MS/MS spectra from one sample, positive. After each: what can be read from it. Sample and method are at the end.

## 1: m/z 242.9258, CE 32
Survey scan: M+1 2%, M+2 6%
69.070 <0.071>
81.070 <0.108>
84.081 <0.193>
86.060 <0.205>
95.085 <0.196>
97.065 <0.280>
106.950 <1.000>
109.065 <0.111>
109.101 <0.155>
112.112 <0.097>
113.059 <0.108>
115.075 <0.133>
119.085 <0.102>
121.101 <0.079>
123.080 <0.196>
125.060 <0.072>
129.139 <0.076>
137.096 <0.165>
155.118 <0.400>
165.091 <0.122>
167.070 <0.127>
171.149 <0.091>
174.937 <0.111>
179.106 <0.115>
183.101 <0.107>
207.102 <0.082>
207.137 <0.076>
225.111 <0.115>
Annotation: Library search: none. No confident formula. Elutes at 733 s.

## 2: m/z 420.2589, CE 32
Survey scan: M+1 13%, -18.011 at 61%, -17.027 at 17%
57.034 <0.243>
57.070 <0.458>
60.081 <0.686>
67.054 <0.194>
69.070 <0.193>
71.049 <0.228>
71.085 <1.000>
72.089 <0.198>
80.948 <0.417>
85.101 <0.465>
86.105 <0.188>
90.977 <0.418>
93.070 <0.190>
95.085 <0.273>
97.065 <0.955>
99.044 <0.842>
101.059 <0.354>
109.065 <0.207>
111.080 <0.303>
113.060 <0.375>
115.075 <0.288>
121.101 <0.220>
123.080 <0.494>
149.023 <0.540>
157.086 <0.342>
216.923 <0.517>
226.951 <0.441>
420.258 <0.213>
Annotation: Best ion formula, uncertain: C20H38NO8+. Estimated probability 0.87. Elutes at 730 s.
Fragment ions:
  420.258 = precursor
  157.086 = C8H13O3+
  149.023 = C8H5O3+
  115.075 = C6H11O2+
  113.060 = C6H9O2+
  111.080 = C7H11O+
  109.065 = C7H9O+
  101.059 = C5H9O2+
  99.044 = C5H7O2+
  97.065 = C6H9O+
  95.085 = C7H11+
  93.070 = C7H9+
  85.101 = C6H13+
  71.085 = C5H11+
  71.049 = C4H7O+
  69.070 = C5H9+
  67.054 = C5H7+
  57.070 = C4H9+
  57.034 = C3H5O+

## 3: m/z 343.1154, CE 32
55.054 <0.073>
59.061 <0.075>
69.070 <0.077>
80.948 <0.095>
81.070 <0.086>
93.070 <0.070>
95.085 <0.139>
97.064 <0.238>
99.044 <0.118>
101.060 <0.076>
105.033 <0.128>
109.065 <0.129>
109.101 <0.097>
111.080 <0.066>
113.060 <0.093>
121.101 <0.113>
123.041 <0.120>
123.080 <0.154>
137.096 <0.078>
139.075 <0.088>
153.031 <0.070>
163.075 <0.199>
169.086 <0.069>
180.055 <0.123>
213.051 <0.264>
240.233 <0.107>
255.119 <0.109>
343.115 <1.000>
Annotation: Likely formula C14H24O7 ([M+K]+, ion C14H24KO7+). Another ion of the same compound would help confirm this. Estimated probability 0.71. The spectrum may be mixed. Elutes at 729 s.
Fragment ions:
  343.115 = precursor
  213.051 = C8H14KO4+ (loss of C6H10O3)
  169.086 = C9H13O3+ (loss of C5H11KO4)
  163.075 = C10H11O2+ (loss of C4H13KO5)
  153.031 = C6H10KO2+ (loss of C8H14O5)
  139.075 = C8H11O2+
  137.096 = C9H13O+
  113.060 = C6H9O2+
  111.080 = C7H11O+
  109.101 = C8H13+
  109.065 = C7H9O+
  105.033 = C7H5O+
  101.060 = C5H9O2+
  99.044 = C5H7O2+
  97.064 = C6H9O+
  95.085 = C7H11+
  93.070 = C7H9+
  81.070 = C6H9+
  69.070 = C5H9+
  55.054 = C4H7+

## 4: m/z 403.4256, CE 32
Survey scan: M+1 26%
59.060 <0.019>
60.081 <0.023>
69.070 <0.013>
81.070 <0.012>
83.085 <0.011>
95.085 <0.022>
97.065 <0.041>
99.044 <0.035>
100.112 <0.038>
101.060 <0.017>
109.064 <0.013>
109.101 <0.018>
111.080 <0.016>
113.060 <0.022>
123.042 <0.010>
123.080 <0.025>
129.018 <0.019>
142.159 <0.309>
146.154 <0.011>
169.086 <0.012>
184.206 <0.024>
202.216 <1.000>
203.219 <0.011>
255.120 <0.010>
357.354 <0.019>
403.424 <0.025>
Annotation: Best ion formula, uncertain: C24H55N2O2+. Estimated probability 0.58. Elutes at 724 s.
Fragment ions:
  403.424 = precursor
  202.216 = C12H28NO+
  142.159 = C9H20N+
  97.065 = C6H9O+

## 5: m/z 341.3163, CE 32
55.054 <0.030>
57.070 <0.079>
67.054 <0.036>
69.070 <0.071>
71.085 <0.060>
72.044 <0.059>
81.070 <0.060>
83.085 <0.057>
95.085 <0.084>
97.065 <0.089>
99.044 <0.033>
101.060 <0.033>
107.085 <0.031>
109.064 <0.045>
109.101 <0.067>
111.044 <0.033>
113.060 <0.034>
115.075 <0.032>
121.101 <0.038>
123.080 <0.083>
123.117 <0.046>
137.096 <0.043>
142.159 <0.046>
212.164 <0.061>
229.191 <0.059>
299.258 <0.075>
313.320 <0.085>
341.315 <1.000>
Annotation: Best ion formula, uncertain: C20H41N2O2+. This spectrum alone may not be enough to confirm it. Estimated probability 0.71. The spectrum may be mixed. Elutes at 701 s.
Candidates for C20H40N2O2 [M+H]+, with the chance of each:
  CCCCCCCCCCCCCCCC(=O)NCCCC(N)=O (in silico) (0.10)
  not listed (0.90)
Fragment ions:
  341.315 = precursor
  313.320 = C19H41N2O+ (loss of CO)
  229.191 = C12H25N2O2+ (loss of C8H16)
  212.164 = C12H22NO2+ (loss of C8H19N)
  142.159 = C9H20N+ (loss of C11H21NO2)
  137.096 = C9H13O+
  115.075 = C6H11O2+
  113.060 = C6H9O2+
  111.044 = C6H7O2+
  109.101 = C8H13+
  109.064 = C7H9O+
  107.085 = C8H11+
  101.060 = C5H9O2+
  99.044 = C5H7O2+
  97.065 = C6H9O+
  95.085 = C7H11+
  83.085 = C6H11+
  81.070 = C6H9+
  72.044 = C3H6NO+
  71.085 = C5H11+
  69.070 = C5H9+
  67.054 = C5H7+
  57.070 = C4H9+
  55.054 = C4H7+

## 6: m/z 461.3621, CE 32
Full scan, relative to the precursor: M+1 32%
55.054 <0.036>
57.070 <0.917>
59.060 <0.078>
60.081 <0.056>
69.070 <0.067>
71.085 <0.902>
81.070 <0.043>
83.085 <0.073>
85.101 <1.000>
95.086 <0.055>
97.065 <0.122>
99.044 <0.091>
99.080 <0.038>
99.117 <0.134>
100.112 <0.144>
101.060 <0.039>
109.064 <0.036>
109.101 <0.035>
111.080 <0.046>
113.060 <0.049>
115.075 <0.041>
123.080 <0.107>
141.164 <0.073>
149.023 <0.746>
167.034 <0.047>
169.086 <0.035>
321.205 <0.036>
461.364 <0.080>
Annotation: [M+H]+ of C29H48O4; a weak lead is CC(C)CCCCCCCCOC(=O)c1ccccc1C(=O)OCCCCCCCC(C)C or something close to it. Class: Benzene and substituted derivatives. Estimated probability 0.51. Elutes at 712 s.
Candidates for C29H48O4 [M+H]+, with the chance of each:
  CC(C)CCCCCCCCOC(=O)c1ccccc1C(=O)OCCCCCCCC(C)C (0.09)
  1-O-decyl 2-O-undecyl benzene-1,2-dicarboxylate, CCCCCCCCCCCOC(=O)c1ccccc1C(=O)OCCCCCCCCCC (0.08)
  CC(C)CCCCCCCCCCOC(=O)c1ccccc1C(=O)OCCCCCC(C)C (0.05)
  1-O-decyl 2-O-(9-methyldecyl) benzene-1,2-dicarboxylate, CCCCCCCCCCOC(=O)c1ccccc1C(=O)OCCCCCCCCC(C)C (0.04)
  2-O-(8-methylnonyl) 1-O-undecyl benzene-1,2-dicarboxylate, CCCCCCCCCCCOC(=O)c1ccccc1C(=O)OCCCCCCCC(C)C (0.03)
  not listed (0.71)
Fragment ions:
  461.364 = precursor
  167.034 = C8H7O4+
  149.023 = C8H5O3+
  141.164 = C10H21+
  115.075 = C6H11O2+
  113.060 = C6H9O2+
  111.080 = C7H11O+
  99.117 = C7H15+
  99.044 = C5H7O2+
  97.065 = C6H9O+
  95.086 = C7H11+
  85.101 = C6H13+
  83.085 = C6H11+
  81.070 = C6H9+
  71.085 = C5H11+
  69.070 = C5H9+
  57.070 = C4H9+

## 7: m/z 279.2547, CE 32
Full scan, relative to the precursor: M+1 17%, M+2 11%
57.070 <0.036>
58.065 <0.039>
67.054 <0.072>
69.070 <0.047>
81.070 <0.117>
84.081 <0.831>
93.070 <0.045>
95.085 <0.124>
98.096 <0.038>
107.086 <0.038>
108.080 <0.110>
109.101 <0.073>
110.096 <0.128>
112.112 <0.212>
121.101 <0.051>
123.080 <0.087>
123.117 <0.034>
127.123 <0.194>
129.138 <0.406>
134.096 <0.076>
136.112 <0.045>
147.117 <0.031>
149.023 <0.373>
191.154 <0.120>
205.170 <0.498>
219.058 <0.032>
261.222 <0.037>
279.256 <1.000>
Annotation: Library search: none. Candidate ion formulas, none certain: C16H31N4+ 0.28. Small ions: 136.112 C9H14N+, 134.096 C9H12N+, 129.138 C7H17N2+, 127.123 C7H15N2+, 112.112 C7H14N+, 110.096 C7H12N+, 108.080 C7H10N+, 84.081 C5H10N+, 69.070 C5H9+, 67.054 C5H7+. Elutes at 733 s.

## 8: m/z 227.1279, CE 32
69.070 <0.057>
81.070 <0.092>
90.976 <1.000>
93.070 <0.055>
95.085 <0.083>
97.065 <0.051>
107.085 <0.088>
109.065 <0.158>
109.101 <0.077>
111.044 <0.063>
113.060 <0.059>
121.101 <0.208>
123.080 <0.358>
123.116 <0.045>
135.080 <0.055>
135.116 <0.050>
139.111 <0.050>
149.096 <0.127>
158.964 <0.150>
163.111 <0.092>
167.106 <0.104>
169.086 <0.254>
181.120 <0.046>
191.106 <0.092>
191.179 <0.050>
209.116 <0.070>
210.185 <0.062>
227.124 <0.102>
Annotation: Likely formula C12H18O4 ([M+H]+, ion C12H19O4+). Estimated probability 0.83. The spectrum may be mixed. Elutes at 728 s.
Fragment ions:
  209.116 = C12H17O3+ (loss of H2O)
  191.106 = C12H15O2+ (loss of 2 H2O)
  169.086 = C9H13O3+ (loss of C3H6O)
  167.106 = C10H15O2+ (loss of C2H4O2)
  163.111 = C11H15O+ (loss of CH2O2 + H2O)
  149.096 = C10H13O+ (loss of C2H6O3)
  139.111 = C9H15O+ (loss of C3H4O3)
  135.116 = C10H15+ (loss of C2H4O4)
  135.080 = C9H11O+ (loss of C3H8O3)
  113.060 = C6H9O2+ (loss of C6H10O2)
  111.044 = C6H7O2+ (loss of C6H12O2)
  109.101 = C8H13+ (loss of C4H6O4)
  109.065 = C7H9O+ (loss of C5H10O3)
  107.085 = C8H11+ (loss of C4H8O4)
  97.065 = C6H9O+ (loss of C6H10O3)
  95.085 = C7H11+ (loss of C5H8O4)
  93.070 = C7H9+ (loss of C5H10O4)
  81.070 = C6H9+ (loss of C6H10O4)
  69.070 = C5H9+ (loss of C7H10O4)

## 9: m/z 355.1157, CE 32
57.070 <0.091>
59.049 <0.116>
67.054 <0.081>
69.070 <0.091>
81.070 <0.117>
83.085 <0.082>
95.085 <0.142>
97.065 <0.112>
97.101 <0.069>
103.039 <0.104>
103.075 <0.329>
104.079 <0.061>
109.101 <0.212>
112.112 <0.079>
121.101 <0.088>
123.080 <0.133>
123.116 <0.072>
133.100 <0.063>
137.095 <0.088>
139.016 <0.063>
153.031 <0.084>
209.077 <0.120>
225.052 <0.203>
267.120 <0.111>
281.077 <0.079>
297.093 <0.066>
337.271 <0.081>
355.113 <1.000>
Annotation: Likely formula C15H24O7 ([M+K]+, ion C15H24KO7+). Another ion of the same compound would help confirm this. Estimated probability 0.76. The spectrum may be mixed. Elutes at 737 s.
Fragment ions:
  355.113 = precursor
  281.077 = C12H18KO5+ (loss of C3H6O2)
  225.052 = C9H14KO4+ (loss of C6H10O3)
  153.031 = C6H10KO2+
  139.016 = C5H8KO2+
  137.095 = C9H13O+
  133.100 = C10H13+
  109.101 = C8H13+
  103.075 = C5H11O2+
  103.039 = C4H7O3+
  97.101 = C7H13+
  97.065 = C6H9O+
  95.085 = C7H11+
  83.085 = C6H11+
  81.070 = C6H9+
  69.070 = C5H9+
  67.054 = C5H7+
  59.049 = C3H7O+
  57.070 = C4H9+

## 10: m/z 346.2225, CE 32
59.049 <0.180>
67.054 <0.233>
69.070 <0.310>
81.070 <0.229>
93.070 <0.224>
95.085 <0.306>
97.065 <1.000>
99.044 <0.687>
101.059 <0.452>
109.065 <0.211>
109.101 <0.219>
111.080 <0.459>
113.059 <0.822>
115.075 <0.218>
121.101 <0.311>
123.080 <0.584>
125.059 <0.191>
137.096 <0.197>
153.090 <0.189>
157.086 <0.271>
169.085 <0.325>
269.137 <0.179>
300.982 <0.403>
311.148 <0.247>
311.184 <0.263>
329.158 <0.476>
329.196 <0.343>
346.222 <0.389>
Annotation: Likely formula C17H28O6 ([M+NH4]+, ion C17H32NO6+). Estimated probability 0.84. The spectrum may be mixed. Elutes at 738 s.
Fragment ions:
  346.222 = precursor
  329.196 = C17H29O6+ (loss of NH3)
  311.184 = C17H27O5+ (loss of H2O + NH3)
  269.137 = C14H21O5+ (loss of C3H11NO)
  169.085 = C9H13O3+ (loss of C8H19NO3)
  157.086 = C8H13O3+ (loss of C9H19NO3)
  153.090 = C9H13O2+ (loss of C8H19NO4)
  137.096 = C9H13O+
  125.059 = C7H9O2+
  115.075 = C6H11O2+
  113.059 = C6H9O2+
  111.080 = C7H11O+
  109.101 = C8H13+
  109.065 = C7H9O+
  101.059 = C5H9O2+
  99.044 = C5H7O2+
  97.065 = C6H9O+
  95.085 = C7H11+
  93.070 = C7H9+
  81.070 = C6H9+
  69.070 = C5H9+
  67.054 = C5H7+
  59.049 = C3H7O+

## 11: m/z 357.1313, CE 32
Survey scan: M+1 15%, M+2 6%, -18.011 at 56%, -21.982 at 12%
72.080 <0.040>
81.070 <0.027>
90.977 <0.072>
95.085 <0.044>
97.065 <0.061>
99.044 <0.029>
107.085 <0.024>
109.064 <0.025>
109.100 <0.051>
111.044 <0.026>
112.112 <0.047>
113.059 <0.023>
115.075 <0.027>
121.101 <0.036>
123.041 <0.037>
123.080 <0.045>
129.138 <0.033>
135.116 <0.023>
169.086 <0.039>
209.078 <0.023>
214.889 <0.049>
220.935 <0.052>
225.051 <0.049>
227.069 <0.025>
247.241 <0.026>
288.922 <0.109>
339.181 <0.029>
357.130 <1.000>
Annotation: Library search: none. No confident formula. Small ions: 129.138 C7H17N2+, 112.112 C7H14N+, 109.100 C8H13+, 107.085 C8H11+, 95.085 C7H11+, 81.070 C6H9+, 72.080 C4H10N+. Elutes at 736 s.

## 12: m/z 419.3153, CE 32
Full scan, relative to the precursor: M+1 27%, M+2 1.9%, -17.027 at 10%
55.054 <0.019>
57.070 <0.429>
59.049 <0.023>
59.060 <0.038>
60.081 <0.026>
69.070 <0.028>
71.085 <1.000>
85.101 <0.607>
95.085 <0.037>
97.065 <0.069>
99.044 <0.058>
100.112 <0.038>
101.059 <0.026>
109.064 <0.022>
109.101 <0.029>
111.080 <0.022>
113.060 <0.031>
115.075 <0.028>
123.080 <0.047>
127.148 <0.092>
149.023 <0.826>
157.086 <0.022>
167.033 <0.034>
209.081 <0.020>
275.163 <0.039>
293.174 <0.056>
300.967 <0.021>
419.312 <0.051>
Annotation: Likely formula C26H42O4 ([M+H]+, ion C26H43O4+). Class: Benzene and substituted derivatives. Estimated probability 0.94. Elutes at 711 s.
Candidates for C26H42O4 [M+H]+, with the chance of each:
  Diisononyl phthalate, CC(C)CCCCCCOC(=O)c1ccccc1C(=O)OCCCCCCC(C)C (0.30)
  Bis(3,5,5-trimethylhexyl) phthalate, CC(CCOC(=O)c1ccccc1C(=O)OCCC(C)CC(C)(C)C)CC(C)(C)C (0.05)
  bis(2,4-dimethylheptyl) benzene-1,2-dicarboxylate, CCCC(C)CC(C)COC(=O)c1ccccc1C(=O)OCC(C)CC(C)CCC (0.03)
  not listed (0.62)
Fragment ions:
  419.312 = precursor
  293.174 = C17H25O4+ (loss of C9H18)
  149.023 = C8H5O3+
  127.148 = C9H19+
  99.044 = C5H7O2+
  97.065 = C6H9O+
  85.101 = C6H13+
  71.085 = C5H11+
  57.070 = C4H9+

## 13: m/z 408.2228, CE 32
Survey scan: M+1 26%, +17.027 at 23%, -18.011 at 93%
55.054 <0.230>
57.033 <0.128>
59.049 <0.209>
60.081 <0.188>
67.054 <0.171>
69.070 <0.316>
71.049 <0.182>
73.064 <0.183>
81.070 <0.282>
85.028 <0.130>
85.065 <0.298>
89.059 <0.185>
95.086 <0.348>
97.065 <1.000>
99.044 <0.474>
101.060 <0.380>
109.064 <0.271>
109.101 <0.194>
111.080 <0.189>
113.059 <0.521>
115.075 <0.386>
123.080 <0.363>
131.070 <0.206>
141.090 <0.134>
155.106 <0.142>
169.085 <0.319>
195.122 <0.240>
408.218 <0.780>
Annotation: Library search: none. Candidate ion formulas, none certain: C18H34NO9+ 0.63. Under C18H34NO9+: fragments: 195.122 C8H19O5+, 169.085 C9H13O3+, 155.106 C9H15O2+, 141.090 C8H13O2+, 131.070 C6H11O3+, 115.075 C6H11O2+, 113.059 C6H9O2+, 111.080 C7H11O+, 109.101 C8H13+, 109.064 C7H9O+, 101.060 C5H9O2+, 99.044 C5H7O2+, 97.065 C6H9O+, 95.086 C7H11+, 89.059 C4H9O2+, 85.065 C5H9O+, 85.028 C4H5O2+, 81.070 C6H9+, 73.064 C4H9O+, 71.049 C4H7O+, 69.070 C5H9+, 67.054 C5H7+, 59.049 C3H7O+, 57.033 C3H5O+, 55.054 C4H7+. Elutes at 714 s.

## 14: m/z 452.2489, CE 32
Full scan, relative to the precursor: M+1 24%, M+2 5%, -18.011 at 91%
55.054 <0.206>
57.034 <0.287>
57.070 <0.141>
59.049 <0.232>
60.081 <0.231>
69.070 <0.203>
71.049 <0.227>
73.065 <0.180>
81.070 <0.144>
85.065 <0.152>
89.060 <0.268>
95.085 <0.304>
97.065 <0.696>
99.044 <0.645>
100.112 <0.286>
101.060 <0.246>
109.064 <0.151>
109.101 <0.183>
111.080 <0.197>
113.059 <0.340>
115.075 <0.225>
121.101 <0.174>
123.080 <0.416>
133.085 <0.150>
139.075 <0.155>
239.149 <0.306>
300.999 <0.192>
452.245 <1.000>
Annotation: Best ion formula, uncertain: C20H38NO10+. This spectrum alone may not be enough to confirm it. Estimated probability 0.55. Elutes at 717 s.
Fragment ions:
  452.245 = precursor
  239.149 = C10H23O6+
  139.075 = C8H11O2+
  133.085 = C6H13O3+
  115.075 = C6H11O2+
  113.059 = C6H9O2+
  111.080 = C7H11O+
  109.101 = C8H13+
  109.064 = C7H9O+
  101.060 = C5H9O2+
  99.044 = C5H7O2+
  97.065 = C6H9O+
  95.085 = C7H11+
  89.060 = C4H9O2+
  85.065 = C5H9O+
  81.070 = C6H9+
  73.065 = C4H9O+
  71.049 = C4H7O+
  69.070 = C5H9+
  59.049 = C3H7O+
  57.070 = C4H9+
  57.034 = C3H5O+
  55.054 = C4H7+

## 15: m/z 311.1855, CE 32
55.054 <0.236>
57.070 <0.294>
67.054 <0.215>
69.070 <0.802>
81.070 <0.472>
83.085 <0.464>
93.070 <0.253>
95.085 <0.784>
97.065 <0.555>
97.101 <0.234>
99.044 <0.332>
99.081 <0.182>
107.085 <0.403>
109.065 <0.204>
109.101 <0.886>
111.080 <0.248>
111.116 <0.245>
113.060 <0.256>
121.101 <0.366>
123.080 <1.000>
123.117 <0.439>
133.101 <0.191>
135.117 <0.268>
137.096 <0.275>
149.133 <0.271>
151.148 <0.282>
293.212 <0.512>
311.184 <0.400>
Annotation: Best ion formula, uncertain: C13H28KN4O2+. Another ion of the same compound would help confirm this. Estimated probability 0.81. The spectrum may be mixed. Elutes at 722 s.
Fragment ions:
  311.184 = precursor
  151.148 = C11H19+ (loss of C2H9KN4O2)
  149.133 = C11H17+ (loss of C2H11KN4O2)
  137.096 = C9H13O+ (loss of C4H15KN4O)
  135.117 = C10H15+ (loss of C3H13KN4O2)
  133.101 = C10H13+ (loss of C3H15KN4O2)
  113.060 = C6H9O2+ (loss of C7H19KN4)
  111.116 = C8H15+
  111.080 = C7H11O+
  109.101 = C8H13+
  109.065 = C7H9O+
  107.085 = C8H11+
  99.081 = C6H11O+
  99.044 = C5H7O2+
  97.101 = C7H13+
  97.065 = C6H9O+
  95.085 = C7H11+
  93.070 = C7H9+
  83.085 = C6H11+
  81.070 = C6H9+
  69.070 = C5H9+
  67.054 = C5H7+
  57.070 = C4H9+
  55.054 = C4H7+

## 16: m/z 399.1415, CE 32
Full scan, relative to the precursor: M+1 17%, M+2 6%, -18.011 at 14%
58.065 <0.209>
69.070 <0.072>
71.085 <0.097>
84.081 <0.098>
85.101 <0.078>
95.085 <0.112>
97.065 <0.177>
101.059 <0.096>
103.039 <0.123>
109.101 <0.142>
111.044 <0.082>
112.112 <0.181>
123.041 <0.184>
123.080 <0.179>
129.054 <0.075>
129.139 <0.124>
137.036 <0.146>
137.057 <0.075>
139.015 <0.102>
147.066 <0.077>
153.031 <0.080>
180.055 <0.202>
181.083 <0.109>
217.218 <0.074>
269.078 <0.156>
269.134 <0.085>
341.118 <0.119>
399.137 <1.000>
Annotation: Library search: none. No confident formula. Small ions: 129.139 C7H17N2+, 112.112 C7H14N+, 109.101 C8H13+, 103.039 C4H7O3+, 95.085 C7H11+, 85.101 C6H13+, 84.081 C5H10N+, 71.085 C5H11+, 69.070 C5H9+, 58.065 C3H8N+. Elutes at 730 s.

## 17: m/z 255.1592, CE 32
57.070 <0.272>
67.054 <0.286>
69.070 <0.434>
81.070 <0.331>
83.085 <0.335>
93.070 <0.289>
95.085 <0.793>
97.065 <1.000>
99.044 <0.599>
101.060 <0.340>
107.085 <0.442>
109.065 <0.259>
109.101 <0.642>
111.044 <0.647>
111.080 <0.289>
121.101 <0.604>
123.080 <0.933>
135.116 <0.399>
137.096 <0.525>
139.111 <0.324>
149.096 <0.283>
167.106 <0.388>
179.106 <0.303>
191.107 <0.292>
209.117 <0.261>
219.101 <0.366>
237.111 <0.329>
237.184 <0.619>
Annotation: Likely formula C14H22O4 ([M+H]+, ion C14H23O4+). Estimated probability 0.77. The spectrum may be mixed. Elutes at 721 s.
Fragment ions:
  209.117 = C12H17O3+ (loss of C2H6O)
  191.107 = C12H15O2+ (loss of C2H8O2)
  179.106 = C11H15O2+ (loss of C3H8O2)
  167.106 = C10H15O2+ (loss of C4H8O2)
  149.096 = C10H13O+ (loss of C4H10O3)
  139.111 = C9H15O+ (loss of C5H8O3)
  137.096 = C9H13O+ (loss of C5H10O3)
  135.116 = C10H15+ (loss of C4H8O4)
  111.080 = C7H11O+ (loss of C7H12O3)
  111.044 = C6H7O2+ (loss of C8H16O2)
  109.101 = C8H13+ (loss of C6H10O4)
  109.065 = C7H9O+ (loss of C7H14O3)
  107.085 = C8H11+ (loss of C6H12O4)
  101.060 = C5H9O2+ (loss of C9H14O2)
  99.044 = C5H7O2+ (loss of C9H16O2)
  97.065 = C6H9O+ (loss of C8H14O3)
  95.085 = C7H11+ (loss of C7H12O4)
  93.070 = C7H9+ (loss of C7H14O4)
  83.085 = C6H11+ (loss of C8H12O4)
  81.070 = C6H9+ (loss of C8H14O4)
  69.070 = C5H9+ (loss of C9H14O4)
  67.054 = C5H7+ (loss of C9H16O4)
  57.070 = C4H9+ (loss of C10H14O4)

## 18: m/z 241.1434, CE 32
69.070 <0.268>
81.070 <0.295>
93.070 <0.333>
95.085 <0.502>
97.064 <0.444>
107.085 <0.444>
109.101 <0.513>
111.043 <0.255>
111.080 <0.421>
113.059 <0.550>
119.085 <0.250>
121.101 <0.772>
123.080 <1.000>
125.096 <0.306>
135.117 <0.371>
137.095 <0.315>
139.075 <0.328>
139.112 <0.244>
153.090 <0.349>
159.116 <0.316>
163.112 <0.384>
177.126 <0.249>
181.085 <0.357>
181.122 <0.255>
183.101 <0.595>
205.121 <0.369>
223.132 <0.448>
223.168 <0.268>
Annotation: Likely formula C13H20O4 ([M+H]+, ion C13H21O4+). Estimated probability 0.79. The spectrum may be mixed. Elutes at 728 s.
Fragment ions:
  223.132 = C13H19O3+ (loss of H2O)
  205.121 = C13H17O2+ (loss of 2 H2O)
  183.101 = C10H15O3+ (loss of C3H6O)
  181.122 = C11H17O2+ (loss of C2H4O2)
  181.085 = C10H13O3+ (loss of C3H8O)
  177.126 = C12H17O+ (loss of CH2O2 + H2O)
  163.112 = C11H15O+ (loss of C2H6O3)
  159.116 = C12H15+ (loss of CH6O4)
  153.090 = C9H13O2+ (loss of C4H8O2)
  139.112 = C9H15O+ (loss of C4H6O3)
  139.075 = C8H11O2+ (loss of C5H10O2)
  137.095 = C9H13O+ (loss of C4H8O3)
  135.117 = C10H15+ (loss of C3H6O4)
  125.096 = C8H13O+ (loss of C5H8O3)
  119.085 = C9H11+ (loss of C4H10O4)
  113.059 = C6H9O2+ (loss of C7H12O2)
  111.080 = C7H11O+ (loss of C6H10O3)
  111.043 = C6H7O2+ (loss of C7H14O2)
  109.101 = C8H13+ (loss of C5H8O4)
  107.085 = C8H11+ (loss of C5H10O4)
  97.064 = C6H9O+ (loss of C7H12O3)
  95.085 = C7H11+ (loss of C6H10O4)
  93.070 = C7H9+ (loss of C6H12O4)
  81.070 = C6H9+ (loss of C7H12O4)
  69.070 = C5H9+ (loss of C8H12O4)

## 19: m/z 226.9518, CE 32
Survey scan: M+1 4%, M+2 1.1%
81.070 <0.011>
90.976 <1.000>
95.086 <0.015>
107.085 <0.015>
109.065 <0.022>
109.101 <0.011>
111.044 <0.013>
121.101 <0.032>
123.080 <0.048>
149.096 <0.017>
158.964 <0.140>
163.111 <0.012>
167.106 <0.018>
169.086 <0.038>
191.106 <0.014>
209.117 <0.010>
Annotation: Reads as salt cluster ion (C3HO4F3Na3+). Estimated probability 0.97. Elutes at 732 s.

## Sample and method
Organism: Mus musculus
Instrument: Thermo Q Exactive HF hybrid Orbitrap
Medium: standard chow diet
Material: liver
Dataset: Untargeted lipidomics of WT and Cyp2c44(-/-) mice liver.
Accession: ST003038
